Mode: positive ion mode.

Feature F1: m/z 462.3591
+++ (over 50%) at m/z 223.169 [C14H23O2+] 205.158 [C14H21O+] 163.147 [C12H19+] 93.070 [C7H9+] 187.148 [C14H19+].
++ (15 to 50%) at m/z 161.132 [C12H17+] 153.090 [C9H13O2+] 221.153 [C14H21O2+] 135.080 [C9H11O+] 149.096 [C10H13O+].
Assignment: Ion formula probably C28H48NO4+. Confidence 0.88.

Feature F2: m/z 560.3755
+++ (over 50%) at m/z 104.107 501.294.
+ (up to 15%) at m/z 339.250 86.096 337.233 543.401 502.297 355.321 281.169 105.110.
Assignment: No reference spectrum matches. No formula scored well. Small ions: 104.107 C5H14NO+, 86.096 C5H12N+.

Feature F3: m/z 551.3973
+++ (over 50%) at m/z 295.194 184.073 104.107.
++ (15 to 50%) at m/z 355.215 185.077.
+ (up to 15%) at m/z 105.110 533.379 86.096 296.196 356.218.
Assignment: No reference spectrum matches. No formula scored well. Small ions: 104.107 C5H14NO+, 86.096 C5H12N+.

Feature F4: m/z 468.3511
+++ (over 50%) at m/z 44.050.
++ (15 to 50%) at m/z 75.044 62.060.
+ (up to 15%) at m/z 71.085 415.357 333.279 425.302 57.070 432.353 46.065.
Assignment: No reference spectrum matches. Ranked ion formulas (unconfirmed): C27H50NO3S+ (73% of fragment height). The first would be C27H49NO3S as [M+H]+. Under C27H50NO3S+: peaks explained: 333.279 C22H37O2+, 75.044 C3H7O2+, 71.085 C5H11+, 62.060 C2H8NO+, 57.070 C4H9+, 46.065 C2H8N+, 44.050 C2H6N+.

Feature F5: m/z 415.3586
+++ (over 50%) at m/z 415.356 [C28H47O2+ precursor] 119.085 [C9H11+].
++ (15 to 50%) at m/z 109.100 57.070 [C4H9+] 97.100 95.085 [C7H11+] 69.069 [C5H9+] 71.085 [C5H11+] 123.116 [C9H15+] 397.345 [C28H45O+ loss of H2O].
Assignment: Ion formula probably C28H47O2+. Confidence 0.87.
Structure candidates for C28H46O2 [M+H]+, most likely first: 20% 4alpha-formyl-5alpha-cholest-8-en-3beta-ol, CC(C)CCCC(C)C1CCC2C3=C(CCC21C)C1(C)CCC(O)C(C=O)C1CC3; 80% not listed

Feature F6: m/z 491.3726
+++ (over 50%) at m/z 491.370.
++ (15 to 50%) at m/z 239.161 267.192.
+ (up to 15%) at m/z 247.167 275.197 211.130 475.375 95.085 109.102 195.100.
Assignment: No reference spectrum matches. No formula scored well. Small ions: 109.102 C8H13+.

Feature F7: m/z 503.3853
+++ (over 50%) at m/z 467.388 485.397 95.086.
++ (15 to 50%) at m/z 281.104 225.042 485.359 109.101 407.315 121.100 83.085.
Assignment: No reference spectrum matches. No formula scored well. Small ions: 109.101 C8H13+, 95.086 C7H11+, 83.085 C6H11+.

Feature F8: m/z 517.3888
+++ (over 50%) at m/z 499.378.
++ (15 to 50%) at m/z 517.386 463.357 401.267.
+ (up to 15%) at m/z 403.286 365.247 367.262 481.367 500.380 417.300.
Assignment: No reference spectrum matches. No formula scored well. Losses from the precursor: H2O to 499.378, 2 H2O to 481.367, 3 H2O to 463.357.

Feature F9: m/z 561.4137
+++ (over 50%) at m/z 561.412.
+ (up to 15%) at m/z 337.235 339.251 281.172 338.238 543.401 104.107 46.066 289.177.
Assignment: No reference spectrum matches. No formula scored well. Small ions: 104.107 C5H14NO+.

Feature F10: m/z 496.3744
+++ (over 50%) at m/z 104.107 [C5H14NO+].
++ (15 to 50%) at m/z 496.374 [C25H55NO6P+ precursor] 184.073 [C5H15NO4P+].
+ (up to 15%) at m/z 86.096 [C5H12N+] 124.999 60.081.
Assignment: Likely the lipid LPC O-17:0 (C25H54NO6P, [M+H]+). Confidence 0.80.

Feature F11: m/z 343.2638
+++ (over 50%) at m/z 343.262 [C23H35O2+ precursor].
++ (15 to 50%) at m/z 121.101 [C9H13+] 119.085 [C9H11+] 133.101 [C10H13+] 145.101 [C11H13+ loss of C12H22O2] 95.086 [C7H11+] 93.070 [C7H9+] 131.085 [C10H11+] 147.117 [C11H15+ loss of C12H20O2] 105.070 [C8H9+].
Assignment: A weak lead: FA 22:6 methyl ester, C23H34O2, [M+H]+. Confidence 0.50.

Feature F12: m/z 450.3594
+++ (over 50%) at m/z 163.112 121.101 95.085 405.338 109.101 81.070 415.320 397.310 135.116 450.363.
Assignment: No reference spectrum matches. Ranked ion formulas (unconfirmed): C27H48NO4+ (68% of fragment height). Under C27H48NO4+: main product ions: 415.320 C27H43O3+, 397.310 C27H41O2+, 163.112 C11H15O+, 135.116 C10H15+, 121.101 C9H13+, 109.101 C8H13+, 95.085 C7H11+, 81.070 C6H9+. Losses from the precursor: CH3NO to 405.338.

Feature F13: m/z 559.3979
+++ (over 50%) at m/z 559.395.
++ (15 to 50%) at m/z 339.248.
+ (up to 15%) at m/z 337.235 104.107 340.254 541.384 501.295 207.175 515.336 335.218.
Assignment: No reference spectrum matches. No formula scored well. Small ions: 104.107 C5H14NO+.

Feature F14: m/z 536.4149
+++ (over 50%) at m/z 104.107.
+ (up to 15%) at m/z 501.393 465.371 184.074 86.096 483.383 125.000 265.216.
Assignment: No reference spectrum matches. Ranked ion formulas (unconfirmed): C28H58NO8+ (51% of fragment height). Small ions: 104.107 C5H14NO+.

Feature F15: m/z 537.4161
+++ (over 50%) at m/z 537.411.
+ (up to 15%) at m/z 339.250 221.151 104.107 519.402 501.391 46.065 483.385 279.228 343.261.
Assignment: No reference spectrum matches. No formula scored well. Small ions: 104.107 C5H14NO+, 46.065 C2H8N+.

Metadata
Species: Homo sapiens
Instrument: 6545 Q-TOF LC/MS
Sample: dose: 40 uL injection
Project: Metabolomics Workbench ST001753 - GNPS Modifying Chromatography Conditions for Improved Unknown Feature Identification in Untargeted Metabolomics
